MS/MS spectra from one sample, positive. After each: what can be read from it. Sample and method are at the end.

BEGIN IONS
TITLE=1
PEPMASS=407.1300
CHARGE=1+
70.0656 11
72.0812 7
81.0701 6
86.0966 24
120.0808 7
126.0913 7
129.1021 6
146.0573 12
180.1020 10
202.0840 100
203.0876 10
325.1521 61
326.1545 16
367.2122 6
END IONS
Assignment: Fragments with one fitting formula: 120.0808 C8H10N+, 86.0966 C5H12N+, 81.0701 C6H9+, 72.0812 C4H10N+, 70.0656 C4H8N+. Possible markers: 86.0966 (leucine or isoleucine immonium). Retention time: 161 s.

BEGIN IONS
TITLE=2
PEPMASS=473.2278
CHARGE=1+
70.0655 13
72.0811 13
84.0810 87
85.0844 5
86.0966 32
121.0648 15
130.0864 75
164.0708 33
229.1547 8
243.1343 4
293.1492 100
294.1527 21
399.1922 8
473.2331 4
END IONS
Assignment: Fragments with one fitting formula: 86.0966 C5H12N+, 84.0810 C5H10N+, 72.0811 C4H10N+, 70.0655 C4H8N+. Possible markers: 86.0966 (leucine or isoleucine immonium), 84.0810 (lysine or pipecolate immonium). Retention time: 156 s.

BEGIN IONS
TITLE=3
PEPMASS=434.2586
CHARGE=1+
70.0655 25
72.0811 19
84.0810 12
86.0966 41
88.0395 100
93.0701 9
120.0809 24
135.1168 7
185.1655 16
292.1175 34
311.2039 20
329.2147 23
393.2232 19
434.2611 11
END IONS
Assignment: Fragments with one fitting formula: 135.1168 C10H15+, 120.0809 C8H10N+, 93.0701 C7H9+, 88.0395 C3H6NO2+, 86.0966 C5H12N+, 84.0810 C5H10N+, 72.0811 C4H10N+, 70.0655 C4H8N+. Possible markers: 120.0809 (phenylalanine immonium), 86.0966 (leucine or isoleucine immonium), 70.0655 (proline immonium). Retention time: 155 s.

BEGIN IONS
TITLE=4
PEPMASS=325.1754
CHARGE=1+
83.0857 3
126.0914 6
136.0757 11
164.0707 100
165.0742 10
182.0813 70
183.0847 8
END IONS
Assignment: Ion formula C19H26NaO3+; adduct and structure open. Another ion of the same compound would help confirm this. Much of the strong signal is not assigned to this ion. Retention time: 157 s.

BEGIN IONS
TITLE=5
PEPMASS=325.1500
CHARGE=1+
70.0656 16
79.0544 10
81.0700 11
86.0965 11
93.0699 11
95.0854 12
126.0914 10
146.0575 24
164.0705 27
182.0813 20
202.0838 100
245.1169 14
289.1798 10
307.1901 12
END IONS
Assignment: Fragments with one fitting formula: 95.0854 C7H11+, 93.0699 C7H9+, 86.0965 C5H12N+, 81.0700 C6H9+, 79.0544 C6H7+, 70.0656 C4H8N+. Possible markers: 70.0656 (proline immonium). Retention time: 161 s.

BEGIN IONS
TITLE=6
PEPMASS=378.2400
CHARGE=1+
70.0655 22 C4H8N+
72.0811 60 C4H10N+
81.0701 13 C6H9+
86.0966 100 C5H12N+
93.0700 10 C7H9+
109.1013 10 C8H13+
120.0807 28 C8H10N+
121.1010 13 C9H13+
180.1022 13 C10H14NO2+
185.1650 59 C10H21N2O+
213.1600 25 C11H21N2O2+
243.1380 10 C16H19O2+
283.1689 12 C19H23O2+ (CH9N3O2 lost)
378.2348 12 C20H32N3O4+ precursor
END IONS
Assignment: [M+H]+ of C20H31N3O4; a weak lead is Val-Ile-Phe, CCC(C)C(NC(=O)C(N)C(C)C)C(=O)NC(Cc1ccccc1)C(=O)O or something close to it. Likely class: Polypeptides. A better scan would help confirm this. Confidence 0.51. Retention time: 159 s.
Chance of each structure for C20H31N3O4 [M+H]+: Val-Leu-Phe, CC(C)CC(NC(=O)C(N)C(C)C)C(=O)NC(Cc1ccccc1)C(=O)O 0.15; Val-Ile-Phe, CCC(C)C(NC(=O)C(N)C(C)C)C(=O)NC(Cc1ccccc1)C(=O)O 0.06; none of these 0.79

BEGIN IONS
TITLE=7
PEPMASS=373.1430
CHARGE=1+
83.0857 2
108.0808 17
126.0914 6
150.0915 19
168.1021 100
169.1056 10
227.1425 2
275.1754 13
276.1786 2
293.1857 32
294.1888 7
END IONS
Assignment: Neutral losses: SO3 to 293.1857. Fragments with one fitting formula: 108.0808 C7H10N+. Tentative formulas, best first: C16H25N2O6S+ (83% of fragment height). Retention time: 158 s.

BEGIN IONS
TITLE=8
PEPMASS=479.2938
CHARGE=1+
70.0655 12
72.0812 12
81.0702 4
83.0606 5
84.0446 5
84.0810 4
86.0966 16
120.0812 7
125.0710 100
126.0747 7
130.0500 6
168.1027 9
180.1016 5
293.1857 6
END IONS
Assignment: Fragments with one fitting formula: 130.0500 C5H8NO3+, 120.0812 C8H10N+, 86.0966 C5H12N+, 84.0446 C4H6NO+, 72.0812 C4H10N+, 70.0655 C4H8N+. Possible markers: 86.0966 (leucine or isoleucine immonium). Tentative formulas, best first: C26H43N2O4S+ (89% of fragment height). Retention time: 158 s.

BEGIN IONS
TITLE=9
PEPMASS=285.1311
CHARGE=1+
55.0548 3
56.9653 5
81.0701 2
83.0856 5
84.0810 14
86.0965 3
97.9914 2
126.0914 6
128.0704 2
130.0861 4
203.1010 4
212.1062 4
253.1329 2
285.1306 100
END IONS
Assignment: Fragments with one fitting formula: 86.0965 C5H12N+, 84.0810 C5H10N+, 83.0856 C6H11+, 81.0701 C6H9+, 55.0548 C4H7+. Possible markers: 86.0965 (leucine or isoleucine immonium), 84.0810 (lysine or pipecolate immonium). Retention time: 158 s.

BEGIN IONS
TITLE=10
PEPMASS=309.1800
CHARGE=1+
55.0548 14 C4H7+
71.0858 4 C5H11+
83.0857 35 C6H11+
126.0914 100 C7H12NO+
127.0949 7
138.0913 4
139.0502 4 C6H7N2O2+
166.0864 32 C9H12NO2+
167.0898 3
184.0970 4
219.1381 6 C14H19O2+ (H7N2NaO2 lost)
291.1697 51 C14H24N2NaO3+ (H2O lost)
292.1765 8
309.1802 10 C14H26N2NaO4+ precursor
END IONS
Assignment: Tentative composition C14H26N2NaO4+. The call may need more than this one scan. Confidence 0.57. Retention time: 156 s.

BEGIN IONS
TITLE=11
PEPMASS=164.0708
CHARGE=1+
80.9453 2
91.0544 3
93.0700 3
100.0245 3
105.0335 5 C7H5O+ (C2H5NO lost)
116.9663 4
119.0855 3
136.0758 100 C8H10NO+ (CO lost)
137.0792 9
139.9822 12
140.0707 3
141.9783 3
164.0707 35 C9H10NO2+ precursor
END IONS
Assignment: Ion formula C9H10NO2+; adduct and structure open. A better scan would help confirm this. Confidence 0.98. Retention time: 157 s.
Chance of each structure for C9H11NO3 [M+H-H2O]+: Tyrosine, NC(Cc1ccc(O)cc1)C(=O)O 0.13; none of these 0.87

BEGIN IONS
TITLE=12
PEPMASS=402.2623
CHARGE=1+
70.0655 36 C4H8N+
72.0812 27 C4H10N+
81.0701 14 C6H9+
84.0808 25 C5H10N+
86.0965 41 C5H12N+
120.0806 20 C8H10N+
126.0918 24 C7H12NO+
129.1026 17
145.1013 11 C11H13+
147.0810 12 C10H11O+
180.1023 17 C10H14NO2+
367.2251 15 C24H31O3+ (H2O + NH3 lost)
385.2393 14 C24H33O4+ (NH3 lost)
402.2627 100 C24H36NO4+ precursor
END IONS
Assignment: Tentative composition C24H36NO4+. A better scan would help confirm this. Confidence 0.79. Retention time: 160 s.
Chance of each structure for C24H32O4 [M+NH4]+: Resibufogenin, CC12CCC(O)CC1CCC1C2CCC2(C)C(c3ccc(=O)oc3)CC3OC312 0.19; none of these 0.81

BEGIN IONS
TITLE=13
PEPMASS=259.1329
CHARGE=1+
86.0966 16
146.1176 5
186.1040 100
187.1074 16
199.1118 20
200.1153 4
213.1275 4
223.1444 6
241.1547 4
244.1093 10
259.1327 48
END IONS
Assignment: Neutral losses: C2H4O2 to 199.1118. Fragments with one fitting formula: 86.0966 C5H12N+. Possible markers: 86.0966 (leucine or isoleucine immonium). Retention time: 155 s.

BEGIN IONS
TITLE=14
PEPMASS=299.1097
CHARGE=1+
55.0548 3 C4H7+
81.0701 2 C6H9+
86.0966 2
101.0599 3 C5H9O2+
107.0854 2 C8H11+
126.0914 2
127.0368 4 C4H8NaO3+
135.0802 2 C9H11O+
195.0629 22 C8H12NaO4+
196.0663 2
199.1236 4
213.0735 34 C8H14NaO5+ (C4H6O2 lost)
214.0763 2
299.1098 100 C12H20NaO7+ precursor
END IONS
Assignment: [M+Na]+ of C12H20O7; best candidate, uncertain: 3R-[3R-(3R-Hydroxybutyryloxy)-butyryloxy)buteric acid, CC(O)CC(=O)OC(C)CC(=O)OC(C)CC(=O)O. Confidence 0.55. Retention time: 158 s.
Chance of each structure for C12H20O7 [M+Na]+: 3R-[3R-(3R-Hydroxybutyryloxy)-butyryloxy)buteric acid, CC(O)CC(=O)OC(C)CC(=O)OC(C)CC(=O)O 0.55; 2-[3-(4-hydroxybutanoyloxy)butanoyloxy]butanoic acid, CCC(OC(=O)CC(C)OC(=O)CCCO)C(=O)O 0.03; none of these 0.42

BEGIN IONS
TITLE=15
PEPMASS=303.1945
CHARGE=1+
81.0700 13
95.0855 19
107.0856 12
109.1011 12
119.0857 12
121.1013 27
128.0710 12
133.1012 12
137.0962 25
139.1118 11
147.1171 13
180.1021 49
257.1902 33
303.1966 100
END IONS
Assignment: Neutral losses: CH2O2 to 257.1902. Fragments with one fitting formula: 147.1171 C11H15+, 133.1012 C10H13+, 121.1013 C9H13+, 119.0857 C9H11+, 109.1011 C8H13+, 107.0856 C8H11+, 95.0855 C7H11+, 81.0700 C6H9+. Retention time: 157 s.

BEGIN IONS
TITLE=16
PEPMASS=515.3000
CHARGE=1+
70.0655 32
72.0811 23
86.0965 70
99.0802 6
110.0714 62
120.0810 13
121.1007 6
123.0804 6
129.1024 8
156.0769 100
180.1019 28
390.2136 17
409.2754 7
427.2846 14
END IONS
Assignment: Fragments with one fitting formula: 121.1007 C9H13+, 120.0810 C8H10N+, 86.0965 C5H12N+, 72.0811 C4H10N+, 70.0655 C4H8N+. Possible markers: 86.0965 (leucine or isoleucine immonium), 70.0655 (proline immonium). Retention time: 163 s.

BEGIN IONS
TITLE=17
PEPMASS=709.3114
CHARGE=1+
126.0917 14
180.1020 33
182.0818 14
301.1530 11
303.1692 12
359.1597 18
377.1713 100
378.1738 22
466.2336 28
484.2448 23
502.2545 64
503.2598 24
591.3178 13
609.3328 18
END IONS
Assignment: Fragments with one fitting formula: 126.0917 C7H12NO+. Retention time: 158 s.

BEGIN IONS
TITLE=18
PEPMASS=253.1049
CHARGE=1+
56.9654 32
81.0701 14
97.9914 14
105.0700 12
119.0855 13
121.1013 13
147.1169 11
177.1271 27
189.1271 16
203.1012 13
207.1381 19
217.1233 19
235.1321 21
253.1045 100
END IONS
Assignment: Fragments with one fitting formula: 121.1013 C9H13+, 81.0701 C6H9+. Retention time: 157 s.

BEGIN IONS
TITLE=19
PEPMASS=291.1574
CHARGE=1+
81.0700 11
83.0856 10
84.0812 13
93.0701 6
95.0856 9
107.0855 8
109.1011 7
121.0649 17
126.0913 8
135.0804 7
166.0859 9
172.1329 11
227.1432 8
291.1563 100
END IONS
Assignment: Fragments with one fitting formula: 109.1011 C8H13+, 107.0855 C8H11+, 95.0856 C7H11+, 93.0701 C7H9+, 84.0812 C5H10N+, 83.0856 C6H11+, 81.0700 C6H9+. Possible markers: 84.0812 (lysine or pipecolate immonium). Retention time: 160 s.

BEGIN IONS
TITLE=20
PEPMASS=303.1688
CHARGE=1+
124.0758 22 C7H10NO+
138.0914 3
180.1021 100 C10H14NO2+
181.1055 11
303.1693 4 C17H23N2O3+ precursor
END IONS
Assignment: Tentative composition C17H23N2O3+. Confidence 0.53. Retention time: 159 s.

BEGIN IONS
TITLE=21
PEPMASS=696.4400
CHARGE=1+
70.0656 11
72.0812 9
86.0965 9
87.0443 18 C4H7O2+
89.0599 100 C4H9O2+ (*CCOCCO)
110.0708 2
131.0703 4 C6H11O3+
133.0860 51 C6H13O3+ (*CCOCCOCCO)
134.0896 3
136.0754 2
177.1127 14 C8H17O4+ (*CCOCCOCCOCCO)
180.1022 4
303.1716 3
447.3451 3
END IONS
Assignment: [M+NH4]+ of C30H62O16, probably HO-PEG15-OH, OCCOCCOCCOCCOCCOCCOCCOCCOCCOCCOCCOCCOCCOCCOCCO. Confidence 0.86. Retention time: 160 s.
Chance of each structure for C30H62O16 [M+NH4]+: HO-PEG15-OH, OCCOCCOCCOCCOCCOCCOCCOCCOCCOCCOCCOCCOCCOCCOCCO 0.86; none of these 0.14

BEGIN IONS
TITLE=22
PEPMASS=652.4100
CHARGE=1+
70.0654 6
72.0810 4
86.0965 7
87.0443 13 C4H7O2+
89.0598 100 C4H9O2+ (*CCOCCO)
120.0809 3
131.0704 4 C6H11O3+
133.0860 61 C6H13O3+ (*CCOCCOCCO)
134.0891 3
164.0712 3
177.1125 14 C8H17O4+ (*CCOCCOCCOCCO)
329.1471 11 C15H23NO7+•
END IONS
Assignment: [M+NH4]+ of C28H58O15, probably HO-PEG14-OH, OCCOCCOCCOCCOCCOCCOCCOCCOCCOCCOCCOCCOCCOCCO. Likely class: Organooxygen compounds. Confidence 0.84. Retention time: 156 s.
Chance of each structure for C28H58O15 [M+NH4]+: HO-PEG14-OH, OCCOCCOCCOCCOCCOCCOCCOCCOCCOCCOCCOCCOCCOCCO 0.84; none of these 0.16

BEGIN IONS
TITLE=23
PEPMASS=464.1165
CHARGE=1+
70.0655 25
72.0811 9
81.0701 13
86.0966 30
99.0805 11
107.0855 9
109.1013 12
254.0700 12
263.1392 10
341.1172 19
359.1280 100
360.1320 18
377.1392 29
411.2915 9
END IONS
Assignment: Fragments with one fitting formula: 109.1013 C8H13+, 107.0855 C8H11+, 86.0966 C5H12N+, 81.0701 C6H9+, 72.0811 C4H10N+, 70.0655 C4H8N+. Possible markers: 86.0966 (leucine or isoleucine immonium), 70.0655 (proline immonium). Retention time: 161 s.

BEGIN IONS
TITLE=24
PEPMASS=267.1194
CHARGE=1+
81.0700 5 C6H9+
147.0803 6 C10H11O+
149.0960 4 C10H13O+
161.0961 11 C11H13O+
173.0956 4 C12H13O+ (H7NaO4 lost)
189.0905 5 C12H13O2+ (H7NaO3 lost)
203.1060 4
207.1017 100 C12H15O3+ (H5NaO2 lost)
208.1048 13
208.1337 6
221.1171 12
245.0708 6
249.1117 17
267.1200 61 C12H20NaO5+ precursor
END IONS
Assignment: Tentative composition C12H20NaO5+. A better scan would help confirm this. Confidence 0.78. Retention time: 162 s.

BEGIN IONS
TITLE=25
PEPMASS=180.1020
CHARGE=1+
56.9653 19
93.0699 5 C7H9+ (C3H5NO2 lost)
97.9914 11
105.0336 5 C7H5O+ (C3H9NO lost)
107.0859 4 C8H11+ (C2H3NO2 lost)
111.9684 4
116.0019 5
120.0809 9 C8H10N+ (C2H4O2 lost)
121.0891 5 C8H11N+•
121.1013 9 C9H13+ (CHNO2 lost)
135.0806 8 C9H11O+ (CH3NO lost)
138.0915 9 C8H12NO+ (C2H2O lost)
162.0912 6 C10H12NO+ (H2O lost)
180.1020 100 C10H14NO2+ precursor
END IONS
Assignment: Ion formula C10H14NO2+; adduct and structure open. Confidence 0.99. Retention time: 163 s.

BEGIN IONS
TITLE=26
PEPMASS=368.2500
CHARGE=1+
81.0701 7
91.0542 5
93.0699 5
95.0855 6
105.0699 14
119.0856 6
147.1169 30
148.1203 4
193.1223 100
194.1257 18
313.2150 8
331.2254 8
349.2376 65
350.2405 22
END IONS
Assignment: Tentative composition C21H35O5+. The selected precursor is its M+1 isotope peak. Confidence 0.60. Retention time: 155 s.

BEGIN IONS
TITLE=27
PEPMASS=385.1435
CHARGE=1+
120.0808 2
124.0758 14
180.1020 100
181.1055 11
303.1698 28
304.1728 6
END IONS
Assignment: Tentative formulas, best first: C17H25N2O6S+ (87% of fragment height). Retention time: 160 s.

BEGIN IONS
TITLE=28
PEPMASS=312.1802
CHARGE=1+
83.0857 10 C6H11+
126.0915 14
129.0695 8 C10H9+
186.1040 26 C13H14O+•
199.1122 8 C14H15O+
211.1123 10 C15H15O+
229.1227 9 C15H17O2+ (CH9NO3 lost)
257.1172 13
259.1328 100 C16H19O3+ (2 H2O + NH3 lost)
260.1365 19
267.1749 9
275.1273 11
277.1432 9 C16H21O4+ (H2O + NH3 lost)
293.1770 14
END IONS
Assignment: Tentative composition C16H26NO5+. A better scan would help confirm this. Confidence 0.77. Retention time: 156 s.

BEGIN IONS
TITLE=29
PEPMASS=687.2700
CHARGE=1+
70.0655 34 C4H8N+
72.0812 23 C4H10N+
86.0965 37 C5H12N+
120.0810 11 C8H10N+
180.1023 78 C10H14NO2+
213.1238 10 C10H17N2O3+
303.1692 41 C17H23N2O3+
343.1657 100
344.1721 14
450.1998 10
464.2183 25
465.2229 30
589.3011 56 C33H41N4O6+ (H2O4S lost)
590.3062 28
END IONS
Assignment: Tentative composition C33H43N4O10S+. Confidence 0.54. Retention time: 162 s.

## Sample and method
Source: Rattus norvegicus
MS platform: Q Exactive
Material: feces
Data set: ONR RatStudy
Tags: Sleep Deprivation
